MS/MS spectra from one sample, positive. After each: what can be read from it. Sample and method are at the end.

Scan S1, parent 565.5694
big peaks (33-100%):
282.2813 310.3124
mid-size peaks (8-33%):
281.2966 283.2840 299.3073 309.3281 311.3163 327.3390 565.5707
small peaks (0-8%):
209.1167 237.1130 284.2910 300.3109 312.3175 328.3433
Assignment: Ion formula probably C36H73N2O2+. This scan alone may not settle the call. Observed at 585 s.

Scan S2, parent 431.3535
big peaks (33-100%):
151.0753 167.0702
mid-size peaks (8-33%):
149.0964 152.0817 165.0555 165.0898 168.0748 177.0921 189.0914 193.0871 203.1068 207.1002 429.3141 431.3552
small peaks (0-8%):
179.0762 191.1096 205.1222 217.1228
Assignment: Ion formula probably C28H47O3+. Observed at 531 s.
Chance of each structure for C28H46O3 [M+H]+: CC1=C(C)C2=C(CCC(C)(CCCC(C)CCCC(C)CCCC(C)C)O2)C(=O)C1=O, p=11% | CC(=CCC1=C(O)C(C)=C(C)C(=O)C1=O)CCCC(C)CCCC(C)CCCC(C)C, p=6% | Cc1c(O)cc2c(c1C)OC(C)(CCCC(C)CCCC(C)CCCC(C)C)CC2=O, p=5% | Cc1c(O)cc2c(c1C=O)OC(C)(CCCC(C)CCCC(C)CCCC(C)C)CC2, p=3% | none of these, p=75%

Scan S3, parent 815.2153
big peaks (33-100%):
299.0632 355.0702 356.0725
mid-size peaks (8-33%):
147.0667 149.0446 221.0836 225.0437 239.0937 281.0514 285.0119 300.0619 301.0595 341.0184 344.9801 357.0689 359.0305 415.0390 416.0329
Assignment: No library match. Formula: undetermined. By mass alone: 149.0446 C5H9O5+, 147.0667 C7H7N4+. Observed at 556 s.

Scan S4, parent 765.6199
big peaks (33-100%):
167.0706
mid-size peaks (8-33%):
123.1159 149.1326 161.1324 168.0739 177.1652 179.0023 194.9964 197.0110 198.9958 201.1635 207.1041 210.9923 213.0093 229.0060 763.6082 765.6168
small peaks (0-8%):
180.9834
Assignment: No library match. Formula: undetermined. By mass alone: 167.0706 C9H11O3+, 161.1324 C12H17+, 149.1326 C11H17+. Observed at 560 s.

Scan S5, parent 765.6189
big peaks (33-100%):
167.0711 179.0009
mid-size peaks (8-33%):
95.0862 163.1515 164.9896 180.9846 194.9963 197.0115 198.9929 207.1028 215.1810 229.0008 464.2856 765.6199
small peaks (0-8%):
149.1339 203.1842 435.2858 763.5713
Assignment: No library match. Formula: undetermined. By mass alone: 167.0711 C9H11O3+, 95.0862 C7H11+. Observed at 557 s.

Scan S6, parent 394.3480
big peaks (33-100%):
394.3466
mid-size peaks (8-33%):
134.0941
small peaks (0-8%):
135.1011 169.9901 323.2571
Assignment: Ion formula C28H44N+; adduct and structure open. This scan alone may not settle the call. Observed at 525 s.

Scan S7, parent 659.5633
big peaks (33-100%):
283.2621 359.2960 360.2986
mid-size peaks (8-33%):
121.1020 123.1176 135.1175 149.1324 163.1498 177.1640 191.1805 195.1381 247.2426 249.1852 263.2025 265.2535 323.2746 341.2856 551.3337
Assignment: Ion C42H75O5+, likely [M+H]+ of C42H74O5; structure open. This scan alone may not settle the call. Observed at 569 s.

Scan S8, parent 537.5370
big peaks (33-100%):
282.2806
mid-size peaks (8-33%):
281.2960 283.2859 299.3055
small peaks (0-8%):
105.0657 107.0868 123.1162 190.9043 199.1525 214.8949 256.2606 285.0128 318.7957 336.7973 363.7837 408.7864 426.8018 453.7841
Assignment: [M+H]+ of C34H68N2O2; a weak lead is N-[2-(hexadecanoylamino)ethyl]hexadecanamide, CCCCCCCCCCCCCCCC(=O)NCCNC(=O)CCCCCCCCCCCCCCC or something close to it. Likely class: Fatty Acyls. Observed at 541 s.
Chance of each structure for C34H68N2O2 [M+H]+: N-[2-(hexadecanoylamino)ethyl]hexadecanamide, CCCCCCCCCCCCCCCC(=O)NCCNC(=O)CCCCCCCCCCCCCCC, p=64% | none of these, p=36%

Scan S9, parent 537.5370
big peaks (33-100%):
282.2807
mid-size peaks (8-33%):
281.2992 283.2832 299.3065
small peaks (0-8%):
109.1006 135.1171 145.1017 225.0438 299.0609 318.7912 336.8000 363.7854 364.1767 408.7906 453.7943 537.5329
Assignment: Ion formula C34H69N2O2+; adduct and structure open. Observed at 537 s.

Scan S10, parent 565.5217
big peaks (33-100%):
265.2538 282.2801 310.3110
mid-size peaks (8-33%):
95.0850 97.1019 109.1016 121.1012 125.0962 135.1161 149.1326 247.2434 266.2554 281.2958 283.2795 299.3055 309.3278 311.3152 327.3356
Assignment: Ion formula probably C36H69O4+. Some main peaks are unassigned, so the spectrum may be mixed. Observed at 565 s.

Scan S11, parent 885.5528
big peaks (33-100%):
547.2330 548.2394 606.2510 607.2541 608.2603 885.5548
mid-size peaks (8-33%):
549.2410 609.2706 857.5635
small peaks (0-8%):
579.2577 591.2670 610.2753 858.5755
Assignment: Ion C55H73N4O6+, likely [M+H]+ of C55H72N4O6; structure open. Likely class: Tetrapyrroles and derivatives. Observed at 530 s.
Chance of each structure for C55H72N4O6 [M+H]+: C=CC1=C(C)C2=NC1=CC1=NC(=C(CC)C1=CO)C=c1[nH]c3c(c1C)C(=O)C(C(=O)OC)C=3C1=NC(=C2)C(C)C1CCC(=O)OCC=C(C)CCCC(C)CCCC(C)CCCC(C)C, p=30% | C=CC1=C(C)C2=NC1=CC1=NC(=CC3=NC4=C(C5=NC(=C2)C(C)C5CCC(=O)OCC=C(C)CCCC(C)CCCC(C)CCCC(C)C)C(O)(C(=O)OC)C(=O)C4=C3C)C(CC)=C1C, p=7% | C=CC1=C2C=C3N=C(C=c4[nH]c5c(c4C)C(=O)C(C(=O)OC)C=5C4=NC(=CC(=N2)C1=CO)C(C)C4CCC(=O)OCC=C(C)CCCC(C)CCCC(C)CCCC(C)C)C(CC)=C3C, p=4% | none of these, p=59%

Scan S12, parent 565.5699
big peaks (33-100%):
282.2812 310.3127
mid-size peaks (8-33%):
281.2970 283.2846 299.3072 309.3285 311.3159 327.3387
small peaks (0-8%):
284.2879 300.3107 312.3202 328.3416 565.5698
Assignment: Ion formula probably C36H73N2O2+. This scan alone may not settle the call. Observed at 590 s.

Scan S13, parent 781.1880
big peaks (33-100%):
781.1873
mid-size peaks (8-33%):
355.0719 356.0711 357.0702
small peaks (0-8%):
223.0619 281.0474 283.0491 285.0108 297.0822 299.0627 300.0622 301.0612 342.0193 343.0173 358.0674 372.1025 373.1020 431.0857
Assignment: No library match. Formula: undetermined. Observed at 525 s.

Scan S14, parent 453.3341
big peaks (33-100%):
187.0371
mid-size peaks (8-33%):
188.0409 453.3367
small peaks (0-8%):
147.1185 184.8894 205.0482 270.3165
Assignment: Ion formula probably C28H46NaO3+. Observed at 530 s.
Chance of each structure for C28H46O3 [M+Na]+: Cc1c(O)cc2c(c1C=O)OC(C)(CCCC(C)CCCC(C)CCCC(C)C)CC2, p=11% | Cc1cc(O)c(C=O)c2c1OC(C)(CCCC(C)CCCC(C)CCCC(C)C)CC2, p=10% | CC(=O)c1c(O)ccc2c1OC(C)(CCCC(C)CCCC(C)CCCC(C)C)CC2, p=6% | CC(=O)c1cc2c(cc1O)OC(C)(CCCC(C)CCCC(C)CCCC(C)C)CC2, p=4% | none of these, p=69%
